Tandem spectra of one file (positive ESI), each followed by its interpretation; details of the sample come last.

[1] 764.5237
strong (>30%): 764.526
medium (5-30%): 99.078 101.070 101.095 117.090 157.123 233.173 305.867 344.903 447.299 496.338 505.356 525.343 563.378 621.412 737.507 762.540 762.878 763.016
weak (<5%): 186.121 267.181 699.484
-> Precursor loses HCN to 737.507. Small ions: 101.070 C4H9N2O+. No confident formula. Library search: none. Retention time: 565 s.

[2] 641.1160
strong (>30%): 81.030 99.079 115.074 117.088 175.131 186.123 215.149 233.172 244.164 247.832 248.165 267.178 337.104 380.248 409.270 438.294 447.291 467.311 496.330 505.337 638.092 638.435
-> Best ion formula, uncertain: C30H25O16+. A better scan would help confirm this. Some main peaks are unassigned, so the spectrum may be mixed. Retention time: 586 s.

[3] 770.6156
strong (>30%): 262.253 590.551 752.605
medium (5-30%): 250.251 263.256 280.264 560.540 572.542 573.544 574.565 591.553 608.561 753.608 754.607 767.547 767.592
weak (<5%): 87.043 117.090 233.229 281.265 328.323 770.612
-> Best ion formula, uncertain: C44H84NO9+. A better scan would help confirm this. Retention time: 580 s.

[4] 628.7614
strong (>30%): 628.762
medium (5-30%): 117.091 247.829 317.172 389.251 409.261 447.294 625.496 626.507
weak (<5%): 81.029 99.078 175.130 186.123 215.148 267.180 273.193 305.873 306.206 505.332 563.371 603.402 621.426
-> Likely inorganic or metal-containing ion. A better scan would help confirm this. (p = 0.77). Retention time: 574 s.

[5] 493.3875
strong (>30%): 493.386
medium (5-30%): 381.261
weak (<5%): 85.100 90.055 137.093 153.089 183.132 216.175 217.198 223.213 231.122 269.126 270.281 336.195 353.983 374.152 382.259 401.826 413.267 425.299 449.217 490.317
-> Best ion formula, uncertain: C28H54NaO5+. A better scan would help confirm this. Retention time: 571 s.

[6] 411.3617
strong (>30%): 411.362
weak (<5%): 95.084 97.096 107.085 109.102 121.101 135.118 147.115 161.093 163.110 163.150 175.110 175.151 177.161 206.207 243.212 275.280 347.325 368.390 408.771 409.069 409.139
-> Best ion formula, uncertain: C29H47O+. Retention time: 579 s.

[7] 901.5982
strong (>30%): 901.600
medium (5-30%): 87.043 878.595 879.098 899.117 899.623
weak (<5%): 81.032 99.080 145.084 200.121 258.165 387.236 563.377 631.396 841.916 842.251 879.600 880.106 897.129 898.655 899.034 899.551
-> Small ions: 87.043 C4H7O2+. No confident formula. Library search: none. Retention time: 570 s.

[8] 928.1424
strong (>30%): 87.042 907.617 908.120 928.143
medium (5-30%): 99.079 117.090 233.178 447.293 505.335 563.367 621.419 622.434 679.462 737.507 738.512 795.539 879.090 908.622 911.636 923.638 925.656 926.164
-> Small ions: 117.090 C6H13O2+. No confident formula. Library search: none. Retention time: 581 s.

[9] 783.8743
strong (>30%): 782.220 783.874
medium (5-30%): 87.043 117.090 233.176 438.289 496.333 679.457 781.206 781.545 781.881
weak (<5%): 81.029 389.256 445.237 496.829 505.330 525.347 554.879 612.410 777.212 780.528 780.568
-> Small ions: 117.090 C6H13O2+, 87.043 C4H7O2+. No confident formula. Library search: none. Retention time: 586 s.

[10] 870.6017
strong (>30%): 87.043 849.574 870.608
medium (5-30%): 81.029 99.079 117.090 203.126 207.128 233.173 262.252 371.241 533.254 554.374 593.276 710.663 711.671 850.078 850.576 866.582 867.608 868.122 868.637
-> Small ions: 87.043 C4H7O2+. No confident formula. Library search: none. Retention time: 564 s.

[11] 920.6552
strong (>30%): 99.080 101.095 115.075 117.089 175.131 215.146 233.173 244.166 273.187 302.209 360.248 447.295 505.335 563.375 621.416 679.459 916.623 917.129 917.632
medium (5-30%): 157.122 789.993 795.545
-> Small ions: 157.122 C9H17O2+, 115.075 C6H11O2+. No confident formula. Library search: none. Retention time: 573 s.

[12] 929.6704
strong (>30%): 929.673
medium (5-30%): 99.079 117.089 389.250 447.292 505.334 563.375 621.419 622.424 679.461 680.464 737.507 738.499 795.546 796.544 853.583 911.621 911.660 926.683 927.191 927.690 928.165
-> No confident formula. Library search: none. Retention time: 574 s.

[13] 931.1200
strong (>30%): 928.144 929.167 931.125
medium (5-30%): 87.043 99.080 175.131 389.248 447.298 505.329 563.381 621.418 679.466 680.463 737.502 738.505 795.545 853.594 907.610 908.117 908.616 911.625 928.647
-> Small ions: 99.080 C6H11O+, 87.043 C4H7O2+. No confident formula. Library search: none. Retention time: 579 s.

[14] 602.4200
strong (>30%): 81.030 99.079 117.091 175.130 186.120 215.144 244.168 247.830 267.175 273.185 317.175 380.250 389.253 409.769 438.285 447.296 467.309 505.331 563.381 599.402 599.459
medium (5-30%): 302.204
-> Small ions: 117.091 C6H13O2+. No confident formula. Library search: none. Retention time: 563 s.

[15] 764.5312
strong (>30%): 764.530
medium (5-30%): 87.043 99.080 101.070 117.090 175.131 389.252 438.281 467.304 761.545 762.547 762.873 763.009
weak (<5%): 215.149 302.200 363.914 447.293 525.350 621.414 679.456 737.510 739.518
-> Small ions: 101.070 C4H9N2O+, 99.080 C6H11O+, 87.043 C4H7O2+. No confident formula. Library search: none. Retention time: 565 s.

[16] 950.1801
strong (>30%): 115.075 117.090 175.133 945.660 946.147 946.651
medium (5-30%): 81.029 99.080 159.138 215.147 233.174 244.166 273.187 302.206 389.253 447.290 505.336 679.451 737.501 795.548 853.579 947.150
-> Small ions: 115.075 C6H11O2+, 99.080 C6H11O+. No confident formula. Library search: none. Retention time: 585 s.

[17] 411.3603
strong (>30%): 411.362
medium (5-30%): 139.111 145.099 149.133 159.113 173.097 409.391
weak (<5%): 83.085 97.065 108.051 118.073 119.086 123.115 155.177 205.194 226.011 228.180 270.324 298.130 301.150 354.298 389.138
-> Best ion formula, uncertain: C29H47O+. A better scan would help confirm this. Retention time: 580 s.

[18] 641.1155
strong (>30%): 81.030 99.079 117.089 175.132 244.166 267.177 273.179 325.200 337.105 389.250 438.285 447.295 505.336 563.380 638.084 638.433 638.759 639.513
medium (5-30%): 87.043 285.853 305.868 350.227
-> Best ion formula, uncertain: C30H25O16+. A better scan would help confirm this. Some main peaks are unassigned, so the spectrum may be mixed. Retention time: 585 s.

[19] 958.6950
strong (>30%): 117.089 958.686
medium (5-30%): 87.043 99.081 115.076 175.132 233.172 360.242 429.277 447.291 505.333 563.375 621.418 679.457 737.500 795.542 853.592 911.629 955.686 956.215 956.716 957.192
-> Small ions: 99.081 C6H11O+, 87.043 C4H7O2+. No confident formula. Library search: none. Retention time: 584 s.

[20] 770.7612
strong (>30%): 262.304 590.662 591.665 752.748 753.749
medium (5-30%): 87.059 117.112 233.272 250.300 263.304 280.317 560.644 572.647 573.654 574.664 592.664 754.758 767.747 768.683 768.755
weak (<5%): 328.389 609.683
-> Precursor loses H2O to 752.748. Small ions: 117.112 C4H13N4+. No confident formula. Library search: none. Retention time: 576 s.

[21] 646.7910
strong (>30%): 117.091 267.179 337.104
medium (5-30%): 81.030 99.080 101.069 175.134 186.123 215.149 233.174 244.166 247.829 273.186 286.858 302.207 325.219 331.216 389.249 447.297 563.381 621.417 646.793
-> Small ions: 117.091 C6H13O2+, 99.080 C6H11O+. No confident formula. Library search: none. Retention time: 585 s.

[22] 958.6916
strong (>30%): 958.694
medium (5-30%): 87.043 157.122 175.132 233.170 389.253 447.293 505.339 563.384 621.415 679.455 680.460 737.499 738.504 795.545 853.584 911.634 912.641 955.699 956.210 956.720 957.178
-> Precursor loses C2H6O to 912.641. Small ions: 87.043 C4H7O2+. No confident formula. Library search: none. Retention time: 585 s.

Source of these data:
Species: Homo sapiens
Instrument: maXis
This injection: material: feces
Title: Danone fermentation study
MassIVE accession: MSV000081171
